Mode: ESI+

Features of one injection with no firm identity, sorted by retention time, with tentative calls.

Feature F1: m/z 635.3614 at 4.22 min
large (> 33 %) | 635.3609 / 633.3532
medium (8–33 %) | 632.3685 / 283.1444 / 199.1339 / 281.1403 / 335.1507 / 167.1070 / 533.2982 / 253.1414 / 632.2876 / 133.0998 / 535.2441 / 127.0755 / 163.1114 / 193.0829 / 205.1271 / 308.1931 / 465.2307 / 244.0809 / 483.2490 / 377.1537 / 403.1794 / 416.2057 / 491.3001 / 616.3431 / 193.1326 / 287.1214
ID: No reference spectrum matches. No formula scored well. By mass alone: 167.1070 C10H15O2+, 163.1114 C11H15O+, 127.0755 C7H11O2+.

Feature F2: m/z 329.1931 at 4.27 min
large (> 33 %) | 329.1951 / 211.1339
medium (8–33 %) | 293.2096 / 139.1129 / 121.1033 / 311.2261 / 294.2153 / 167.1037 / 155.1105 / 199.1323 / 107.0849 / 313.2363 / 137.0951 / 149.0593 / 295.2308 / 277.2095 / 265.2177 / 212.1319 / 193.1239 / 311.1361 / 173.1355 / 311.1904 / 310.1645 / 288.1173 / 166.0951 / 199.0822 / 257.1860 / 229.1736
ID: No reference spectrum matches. No formula scored well. By mass alone: 107.0849 C8H11+.

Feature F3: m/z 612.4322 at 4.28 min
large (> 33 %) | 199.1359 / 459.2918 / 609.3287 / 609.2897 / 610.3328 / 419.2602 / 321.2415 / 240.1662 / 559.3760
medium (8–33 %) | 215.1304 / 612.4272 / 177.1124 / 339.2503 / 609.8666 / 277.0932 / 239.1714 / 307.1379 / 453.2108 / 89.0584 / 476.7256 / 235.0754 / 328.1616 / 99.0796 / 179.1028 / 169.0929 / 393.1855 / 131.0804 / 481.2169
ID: Tentative composition C30H62NO11+. Another ion of the same compound would help confirm this. Much of the strong signal is not assigned to this ion.

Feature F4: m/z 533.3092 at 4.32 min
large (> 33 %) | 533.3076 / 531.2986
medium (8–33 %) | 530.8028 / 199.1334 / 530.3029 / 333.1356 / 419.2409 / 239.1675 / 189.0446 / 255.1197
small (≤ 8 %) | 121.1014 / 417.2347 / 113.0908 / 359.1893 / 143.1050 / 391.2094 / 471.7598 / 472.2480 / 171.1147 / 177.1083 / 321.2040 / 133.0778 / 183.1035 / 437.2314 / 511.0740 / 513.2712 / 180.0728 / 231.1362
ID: Tentative composition C30H45O8+. This scan alone may not settle the call.

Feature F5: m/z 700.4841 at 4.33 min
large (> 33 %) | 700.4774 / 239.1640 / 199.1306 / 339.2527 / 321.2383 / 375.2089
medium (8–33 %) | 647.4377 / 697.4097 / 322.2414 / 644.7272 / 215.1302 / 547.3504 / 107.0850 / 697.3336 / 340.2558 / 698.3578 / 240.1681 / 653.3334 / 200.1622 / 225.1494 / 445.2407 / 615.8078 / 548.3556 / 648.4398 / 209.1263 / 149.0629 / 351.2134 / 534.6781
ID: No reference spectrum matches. No formula scored well. By mass alone: 107.0850 C8H11+.

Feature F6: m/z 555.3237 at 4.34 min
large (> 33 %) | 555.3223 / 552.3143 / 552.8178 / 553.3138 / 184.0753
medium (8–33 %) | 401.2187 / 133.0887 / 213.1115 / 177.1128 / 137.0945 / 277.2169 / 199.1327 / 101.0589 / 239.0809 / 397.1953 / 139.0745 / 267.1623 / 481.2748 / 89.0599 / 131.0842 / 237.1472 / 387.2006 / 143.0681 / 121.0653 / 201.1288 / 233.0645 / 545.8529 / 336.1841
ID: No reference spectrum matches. No formula scored well. By mass alone: 121.0653 C8H9O+, 89.0599 C4H9O2+. Possible markers: 89.0599 (polyethylene glycol unit).

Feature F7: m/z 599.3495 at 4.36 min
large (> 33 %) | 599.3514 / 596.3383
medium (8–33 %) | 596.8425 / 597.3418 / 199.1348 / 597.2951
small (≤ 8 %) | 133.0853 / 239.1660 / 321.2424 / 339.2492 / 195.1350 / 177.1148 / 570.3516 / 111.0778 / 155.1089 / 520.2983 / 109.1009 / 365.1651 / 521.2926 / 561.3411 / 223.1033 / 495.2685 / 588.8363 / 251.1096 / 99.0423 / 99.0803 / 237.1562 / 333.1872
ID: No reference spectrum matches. No formula scored well. By mass alone: 109.1009 C8H13+, 99.0803 C6H11O+.

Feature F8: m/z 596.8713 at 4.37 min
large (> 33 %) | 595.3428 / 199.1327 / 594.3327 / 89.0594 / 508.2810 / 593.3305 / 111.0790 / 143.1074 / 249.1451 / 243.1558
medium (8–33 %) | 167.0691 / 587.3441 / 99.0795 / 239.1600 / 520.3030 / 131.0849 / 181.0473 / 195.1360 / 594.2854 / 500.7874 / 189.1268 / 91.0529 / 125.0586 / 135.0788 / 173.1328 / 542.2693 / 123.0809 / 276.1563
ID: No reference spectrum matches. No formula scored well. By mass alone: 173.1328 C13H17+, 131.0849 C10H11+, 123.0809 C8H11O+, 89.0594 C4H9O2+. Possible markers: 89.0594 (polyethylene glycol unit).

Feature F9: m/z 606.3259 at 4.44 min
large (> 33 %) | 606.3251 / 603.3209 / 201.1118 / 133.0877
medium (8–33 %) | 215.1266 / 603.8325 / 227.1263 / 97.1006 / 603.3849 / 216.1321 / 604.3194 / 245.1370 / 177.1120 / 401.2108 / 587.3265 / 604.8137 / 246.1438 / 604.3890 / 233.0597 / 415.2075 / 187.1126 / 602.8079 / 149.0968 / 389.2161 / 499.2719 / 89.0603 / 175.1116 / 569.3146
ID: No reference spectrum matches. No formula scored well. By mass alone: 97.1006 C7H13+, 89.0603 C4H9O2+. Possible markers: 89.0603 (polyethylene glycol unit).

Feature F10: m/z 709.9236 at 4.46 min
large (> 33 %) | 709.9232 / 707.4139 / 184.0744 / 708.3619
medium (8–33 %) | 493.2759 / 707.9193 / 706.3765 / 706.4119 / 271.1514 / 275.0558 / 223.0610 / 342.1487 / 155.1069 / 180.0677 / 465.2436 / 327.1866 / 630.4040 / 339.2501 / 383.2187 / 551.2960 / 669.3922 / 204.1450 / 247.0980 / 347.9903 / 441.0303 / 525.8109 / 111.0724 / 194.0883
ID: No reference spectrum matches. No formula scored well. By mass alone: 155.1069 C9H15O2+.

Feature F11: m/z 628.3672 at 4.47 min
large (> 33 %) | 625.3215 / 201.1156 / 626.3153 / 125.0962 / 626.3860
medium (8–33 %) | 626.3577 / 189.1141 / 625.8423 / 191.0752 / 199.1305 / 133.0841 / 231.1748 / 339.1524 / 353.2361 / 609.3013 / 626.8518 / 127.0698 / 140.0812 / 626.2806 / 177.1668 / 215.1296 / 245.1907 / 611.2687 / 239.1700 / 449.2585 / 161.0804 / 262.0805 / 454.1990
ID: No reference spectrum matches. No formula scored well. By mass alone: 140.0812 C6H10N3O+, 125.0962 C8H13O+.

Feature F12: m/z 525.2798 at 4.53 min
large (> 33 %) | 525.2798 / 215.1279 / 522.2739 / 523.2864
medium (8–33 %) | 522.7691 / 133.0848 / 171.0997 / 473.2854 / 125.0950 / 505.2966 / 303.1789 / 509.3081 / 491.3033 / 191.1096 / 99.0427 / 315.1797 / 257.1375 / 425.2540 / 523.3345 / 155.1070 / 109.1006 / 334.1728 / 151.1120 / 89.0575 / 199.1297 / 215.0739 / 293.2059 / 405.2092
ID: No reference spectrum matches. No formula scored well. By mass alone: 155.1070 C9H15O2+, 151.1120 C10H15O+, 109.1006 C8H13+.

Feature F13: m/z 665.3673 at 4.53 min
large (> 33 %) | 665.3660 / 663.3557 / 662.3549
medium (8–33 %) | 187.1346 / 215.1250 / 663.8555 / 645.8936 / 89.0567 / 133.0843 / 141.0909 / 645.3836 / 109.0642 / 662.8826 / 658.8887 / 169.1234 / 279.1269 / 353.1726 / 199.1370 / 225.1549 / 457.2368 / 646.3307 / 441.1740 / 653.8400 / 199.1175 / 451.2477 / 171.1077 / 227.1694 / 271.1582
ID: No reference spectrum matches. No formula scored well. By mass alone: 141.0909 C8H13O2+.

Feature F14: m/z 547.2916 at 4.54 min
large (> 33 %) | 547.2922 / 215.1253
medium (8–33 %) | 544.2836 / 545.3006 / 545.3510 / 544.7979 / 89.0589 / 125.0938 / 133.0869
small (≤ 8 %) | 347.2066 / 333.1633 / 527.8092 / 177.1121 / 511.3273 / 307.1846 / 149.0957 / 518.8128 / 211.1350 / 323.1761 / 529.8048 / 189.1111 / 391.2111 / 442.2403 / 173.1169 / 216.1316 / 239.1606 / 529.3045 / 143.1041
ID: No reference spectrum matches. No formula scored well. By mass alone: 173.1169 C9H17O3+, 149.0957 C10H13O+, 89.0589 C4H9O2+. Possible markers: 89.0589 (polyethylene glycol unit).

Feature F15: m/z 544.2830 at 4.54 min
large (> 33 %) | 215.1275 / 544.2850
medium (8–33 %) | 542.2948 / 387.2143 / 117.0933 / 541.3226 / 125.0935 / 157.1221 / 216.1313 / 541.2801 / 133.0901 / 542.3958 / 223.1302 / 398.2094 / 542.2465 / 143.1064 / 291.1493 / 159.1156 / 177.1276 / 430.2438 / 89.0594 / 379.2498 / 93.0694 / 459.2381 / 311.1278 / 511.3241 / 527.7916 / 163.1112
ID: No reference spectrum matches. No formula scored well. By mass alone: 157.1221 C9H17O2+, 143.1064 C8H15O2+, 93.0694 C7H9+, 89.0594 C4H9O2+.

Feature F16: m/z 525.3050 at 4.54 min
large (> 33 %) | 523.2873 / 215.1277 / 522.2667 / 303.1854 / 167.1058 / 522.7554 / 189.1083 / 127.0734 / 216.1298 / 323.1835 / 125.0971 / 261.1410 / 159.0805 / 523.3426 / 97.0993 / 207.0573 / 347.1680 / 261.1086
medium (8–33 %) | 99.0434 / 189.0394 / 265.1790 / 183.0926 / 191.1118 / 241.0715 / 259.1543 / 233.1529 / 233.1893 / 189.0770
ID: Tentative composition C28H45O9+. This scan alone may not settle the call.

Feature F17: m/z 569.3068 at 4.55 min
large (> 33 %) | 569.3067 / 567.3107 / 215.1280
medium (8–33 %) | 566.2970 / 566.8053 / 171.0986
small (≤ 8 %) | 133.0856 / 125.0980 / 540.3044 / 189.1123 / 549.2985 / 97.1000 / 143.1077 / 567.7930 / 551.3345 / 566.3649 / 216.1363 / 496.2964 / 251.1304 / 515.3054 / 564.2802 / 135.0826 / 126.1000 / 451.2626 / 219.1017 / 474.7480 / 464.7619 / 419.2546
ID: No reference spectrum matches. No formula scored well. Precursor loses HF to 549.2985. By mass alone: 133.0856 C6H13O3+. Possible markers: 133.0856 (polyethylene glycol unit).

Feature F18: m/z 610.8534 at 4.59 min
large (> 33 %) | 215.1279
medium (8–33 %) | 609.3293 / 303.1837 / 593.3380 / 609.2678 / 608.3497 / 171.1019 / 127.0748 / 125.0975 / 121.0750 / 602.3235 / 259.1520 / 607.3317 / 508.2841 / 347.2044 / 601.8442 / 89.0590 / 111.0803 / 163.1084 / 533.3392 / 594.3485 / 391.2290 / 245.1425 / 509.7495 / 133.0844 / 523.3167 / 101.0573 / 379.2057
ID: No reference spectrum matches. No formula scored well. By mass alone: 171.1019 C9H15O3+, 111.0803 C7H11O+, 89.0590 C4H9O2+.

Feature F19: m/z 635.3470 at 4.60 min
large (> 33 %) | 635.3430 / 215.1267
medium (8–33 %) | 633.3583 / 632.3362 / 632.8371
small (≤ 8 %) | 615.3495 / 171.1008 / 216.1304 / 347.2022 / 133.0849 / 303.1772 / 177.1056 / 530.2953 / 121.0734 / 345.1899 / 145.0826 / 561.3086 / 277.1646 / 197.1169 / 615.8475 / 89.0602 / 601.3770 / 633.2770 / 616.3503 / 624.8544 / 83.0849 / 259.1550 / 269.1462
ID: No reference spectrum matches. No formula scored well. By mass alone: 89.0602 C4H9O2+, 83.0849 C6H11+.
